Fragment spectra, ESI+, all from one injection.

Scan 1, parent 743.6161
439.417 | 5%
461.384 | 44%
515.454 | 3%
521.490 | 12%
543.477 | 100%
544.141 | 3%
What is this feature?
Ion formula probably C45H84NaO6+. Elutes at 1557 s.
Peak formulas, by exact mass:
  439.417 = C28H55O3+
  461.384 = C26H53O6+
  521.490 = C32H66NaO3+

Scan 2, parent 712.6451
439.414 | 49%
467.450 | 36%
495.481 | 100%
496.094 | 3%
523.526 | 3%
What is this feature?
Composition C43H86NO6+; not identified further. A better scan would help confirm this. Elutes at 1559 s.

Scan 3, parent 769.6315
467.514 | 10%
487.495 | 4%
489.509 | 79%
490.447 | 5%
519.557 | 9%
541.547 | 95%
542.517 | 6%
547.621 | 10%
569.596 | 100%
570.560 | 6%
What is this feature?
Composition C47H86NaO6+; not identified further. A better scan would help confirm this. Elutes at 1562 s.

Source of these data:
Species: Homo sapiens
Mass spectrometer: LTQ Velos ETD
Study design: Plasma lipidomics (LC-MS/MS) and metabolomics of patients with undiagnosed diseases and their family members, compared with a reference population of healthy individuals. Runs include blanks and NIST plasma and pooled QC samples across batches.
Method: LC-MS/MS lipidomics, positive mode
Material: blood plasma
Dataset: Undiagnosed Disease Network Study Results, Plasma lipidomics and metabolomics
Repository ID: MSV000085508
